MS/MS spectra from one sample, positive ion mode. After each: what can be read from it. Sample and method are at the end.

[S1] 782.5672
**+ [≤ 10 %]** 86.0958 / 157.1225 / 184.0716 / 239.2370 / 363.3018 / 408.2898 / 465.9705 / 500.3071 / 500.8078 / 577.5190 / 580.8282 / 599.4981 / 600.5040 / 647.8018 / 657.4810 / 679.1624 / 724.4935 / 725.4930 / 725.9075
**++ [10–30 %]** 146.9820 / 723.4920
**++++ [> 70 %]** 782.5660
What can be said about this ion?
Likely the lipid PC 34:1 (C42H82NO8P, [M+Na]+). Elutes at 1356 s.
Assigned peaks: 782.5660 C42H82NNaO8P+ (precursor) | 723.4920 C39H73NaO8P+ loss of C3H9N | 657.4810 C35H71NaO7P+ | 239.2370 C16H31O+ | 157.1225 C9H17O2+ | 146.9820 C2H5NaO4P+ | 86.0958 C5H12N+

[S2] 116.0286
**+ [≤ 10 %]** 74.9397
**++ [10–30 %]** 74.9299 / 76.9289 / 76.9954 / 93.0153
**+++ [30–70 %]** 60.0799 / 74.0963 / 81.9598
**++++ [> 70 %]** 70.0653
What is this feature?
No confident match or formula. Elutes at 1378 s.

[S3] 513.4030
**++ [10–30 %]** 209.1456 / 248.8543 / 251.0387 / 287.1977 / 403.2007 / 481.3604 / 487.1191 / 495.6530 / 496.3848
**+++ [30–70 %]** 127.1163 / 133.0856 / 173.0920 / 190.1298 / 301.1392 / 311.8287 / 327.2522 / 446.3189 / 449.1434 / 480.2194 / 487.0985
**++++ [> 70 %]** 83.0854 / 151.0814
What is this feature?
By mass alone: 173.0920 C7H13N2O3+, 83.0854 C6H11+. Elutes at 1351 s.

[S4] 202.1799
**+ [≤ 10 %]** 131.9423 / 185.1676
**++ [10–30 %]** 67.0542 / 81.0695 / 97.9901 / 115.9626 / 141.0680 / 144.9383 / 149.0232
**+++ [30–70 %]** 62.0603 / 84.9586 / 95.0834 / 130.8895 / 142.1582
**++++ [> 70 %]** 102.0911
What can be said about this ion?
Tentatively 4-Hydroxy-1-(2-hydroxyethyl)-2,2,6,6-tetramethylpiperidine, CC1(C)CC(O)CC(C)(C)N1CCO (C11H23NO2, [M+H]+). Elutes at 1365 s.
Assigned peaks: 142.1582 C9H20N+ loss of C2H4O2 | 102.0911 C5H12NO+ | 81.0695 C6H9+ | 67.0542 C5H7+ | 62.0603 C2H8NO+
Ranked candidates for C11H23NO2 [M+H]+: 4-Hydroxy-1-(2-hydroxyethyl)-2,2,6,6-tetramethylpiperidine, CC1(C)CC(O)CC(C)(C)N1CCO, p=57% | none of these, p=43%

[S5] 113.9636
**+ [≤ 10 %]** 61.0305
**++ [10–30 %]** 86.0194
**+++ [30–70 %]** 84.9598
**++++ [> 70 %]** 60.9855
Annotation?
Reads as inorganic or metal-containing ion. Elutes at 1375 s.

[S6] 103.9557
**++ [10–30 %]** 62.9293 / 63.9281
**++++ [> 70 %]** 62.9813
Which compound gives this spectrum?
Reads as inorganic or metal-containing ion. A better scan would help confirm this. Elutes at 1372 s.

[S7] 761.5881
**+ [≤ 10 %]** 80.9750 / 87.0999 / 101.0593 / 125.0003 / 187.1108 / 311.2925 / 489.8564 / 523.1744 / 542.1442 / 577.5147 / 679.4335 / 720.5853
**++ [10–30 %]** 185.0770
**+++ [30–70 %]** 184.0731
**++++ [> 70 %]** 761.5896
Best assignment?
Likely the lipid PC 34:1 (C42H82NO8P, [M+H]+). The selected precursor is its M+1 isotope peak. Elutes at 1359 s.

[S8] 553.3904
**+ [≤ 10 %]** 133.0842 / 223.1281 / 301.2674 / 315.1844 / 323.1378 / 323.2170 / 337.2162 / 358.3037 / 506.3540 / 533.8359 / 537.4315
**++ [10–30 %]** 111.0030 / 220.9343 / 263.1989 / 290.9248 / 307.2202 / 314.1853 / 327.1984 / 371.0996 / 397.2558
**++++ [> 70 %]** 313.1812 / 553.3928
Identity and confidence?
Best ion formula, uncertain: C30H58NaO5S+. A better scan would help confirm this. Elutes at 1351 s.

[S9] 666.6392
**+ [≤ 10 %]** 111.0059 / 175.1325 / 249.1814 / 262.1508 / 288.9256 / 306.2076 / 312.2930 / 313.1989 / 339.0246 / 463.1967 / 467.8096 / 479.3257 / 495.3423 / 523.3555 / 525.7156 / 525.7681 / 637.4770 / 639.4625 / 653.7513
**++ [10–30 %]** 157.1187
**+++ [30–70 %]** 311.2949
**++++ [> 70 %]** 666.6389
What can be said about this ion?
Best ion formula, uncertain: C42H84NO4+. Elutes at 1354 s.

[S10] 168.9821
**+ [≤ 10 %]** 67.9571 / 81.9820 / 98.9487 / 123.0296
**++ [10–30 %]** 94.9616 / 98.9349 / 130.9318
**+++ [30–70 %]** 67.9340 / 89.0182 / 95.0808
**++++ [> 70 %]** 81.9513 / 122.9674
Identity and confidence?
Reads as inorganic or metal-containing ion. Elutes at 1381 s.

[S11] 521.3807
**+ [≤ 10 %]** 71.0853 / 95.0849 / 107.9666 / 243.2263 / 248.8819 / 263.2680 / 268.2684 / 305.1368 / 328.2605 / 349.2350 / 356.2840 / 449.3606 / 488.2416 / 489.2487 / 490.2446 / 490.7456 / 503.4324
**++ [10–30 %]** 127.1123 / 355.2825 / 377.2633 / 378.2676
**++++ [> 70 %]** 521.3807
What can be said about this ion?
Best ion formula, uncertain: C29H54NaO6+. Elutes at 1353 s.

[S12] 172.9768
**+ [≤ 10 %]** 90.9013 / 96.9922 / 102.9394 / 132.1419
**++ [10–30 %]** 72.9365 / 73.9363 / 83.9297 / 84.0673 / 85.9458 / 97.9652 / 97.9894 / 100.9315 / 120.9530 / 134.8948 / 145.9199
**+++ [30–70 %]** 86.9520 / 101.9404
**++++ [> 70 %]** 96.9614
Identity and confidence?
Reads as inorganic or metal-containing ion. Elutes at 1383 s.

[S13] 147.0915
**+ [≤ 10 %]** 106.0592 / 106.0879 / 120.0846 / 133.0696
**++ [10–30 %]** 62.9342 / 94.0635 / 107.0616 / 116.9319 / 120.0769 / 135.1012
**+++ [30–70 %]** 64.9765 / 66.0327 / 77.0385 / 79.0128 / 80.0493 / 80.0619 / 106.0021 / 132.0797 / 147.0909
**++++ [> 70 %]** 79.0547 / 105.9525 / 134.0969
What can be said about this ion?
Ion C9H11N2+, likely [M+H]+ of C9H10N2; structure open. Elutes at 1369 s.

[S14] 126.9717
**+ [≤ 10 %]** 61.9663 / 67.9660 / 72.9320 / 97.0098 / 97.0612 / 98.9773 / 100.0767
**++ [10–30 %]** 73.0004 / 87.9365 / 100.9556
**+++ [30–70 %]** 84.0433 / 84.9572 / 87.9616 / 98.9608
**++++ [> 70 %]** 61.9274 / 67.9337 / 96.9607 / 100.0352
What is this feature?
Reads as inorganic or metal-containing ion. Elutes at 1383 s.

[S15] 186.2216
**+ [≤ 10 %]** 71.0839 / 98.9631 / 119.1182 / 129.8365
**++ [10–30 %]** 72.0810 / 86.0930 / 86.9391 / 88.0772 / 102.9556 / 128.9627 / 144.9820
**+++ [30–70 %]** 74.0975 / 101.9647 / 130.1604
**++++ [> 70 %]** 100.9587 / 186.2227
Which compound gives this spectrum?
Composition C12H28N+; not identified further. A better scan would help confirm this. Much of the strong signal is not assigned to this ion. Elutes at 1353 s.

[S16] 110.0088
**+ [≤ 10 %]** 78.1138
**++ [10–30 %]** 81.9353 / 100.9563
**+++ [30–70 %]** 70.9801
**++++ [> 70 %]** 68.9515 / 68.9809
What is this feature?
Reads as inorganic or metal-containing ion. Elutes at 1373 s.

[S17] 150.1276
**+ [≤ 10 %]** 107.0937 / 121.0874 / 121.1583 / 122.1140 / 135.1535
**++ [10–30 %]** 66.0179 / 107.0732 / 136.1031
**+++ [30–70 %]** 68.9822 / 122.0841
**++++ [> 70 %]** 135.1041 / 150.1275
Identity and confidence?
Composition C10H16N+; not identified further. Elutes at 1348 s.

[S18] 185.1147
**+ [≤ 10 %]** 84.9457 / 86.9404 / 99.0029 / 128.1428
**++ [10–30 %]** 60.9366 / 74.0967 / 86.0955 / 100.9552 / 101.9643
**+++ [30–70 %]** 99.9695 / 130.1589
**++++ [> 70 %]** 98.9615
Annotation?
By mass alone: 74.0967 C4H12N+. Elutes at 1356 s.

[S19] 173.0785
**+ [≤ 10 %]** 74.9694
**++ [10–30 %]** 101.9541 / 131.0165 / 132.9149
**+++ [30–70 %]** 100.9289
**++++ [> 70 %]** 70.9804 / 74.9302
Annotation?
Reads as inorganic or metal-containing ion. A better scan would help confirm this. Elutes at 1372 s.

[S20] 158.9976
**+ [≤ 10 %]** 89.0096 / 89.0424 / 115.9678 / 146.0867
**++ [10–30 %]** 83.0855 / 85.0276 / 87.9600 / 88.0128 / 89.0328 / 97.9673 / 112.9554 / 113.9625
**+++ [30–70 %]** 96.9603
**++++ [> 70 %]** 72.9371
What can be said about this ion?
Reads as inorganic or metal-containing ion. Elutes at 1383 s.

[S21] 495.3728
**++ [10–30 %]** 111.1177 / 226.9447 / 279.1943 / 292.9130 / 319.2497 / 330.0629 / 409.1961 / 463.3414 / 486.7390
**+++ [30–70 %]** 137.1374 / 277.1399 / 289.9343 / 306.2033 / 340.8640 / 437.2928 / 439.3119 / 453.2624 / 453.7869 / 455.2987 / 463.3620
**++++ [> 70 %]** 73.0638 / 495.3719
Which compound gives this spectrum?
Mass differences fit C4H8 to 439.3119. By mass alone: 111.1177 C8H15+. Elutes at 1364 s.

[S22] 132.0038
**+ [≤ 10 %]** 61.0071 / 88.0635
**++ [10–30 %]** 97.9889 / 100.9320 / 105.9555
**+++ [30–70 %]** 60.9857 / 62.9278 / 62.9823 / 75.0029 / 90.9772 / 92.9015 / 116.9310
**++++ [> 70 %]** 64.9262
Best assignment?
Reads as inorganic or metal-containing ion. Elutes at 1384 s.

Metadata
Organism or sample type: Homo sapiens
Mass spectrometer: 6540 Q-TOF LC/MS
Time: 16 h
Material: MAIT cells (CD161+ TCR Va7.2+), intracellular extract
Treatment: anti-CD3/CD28 antibodies
Title: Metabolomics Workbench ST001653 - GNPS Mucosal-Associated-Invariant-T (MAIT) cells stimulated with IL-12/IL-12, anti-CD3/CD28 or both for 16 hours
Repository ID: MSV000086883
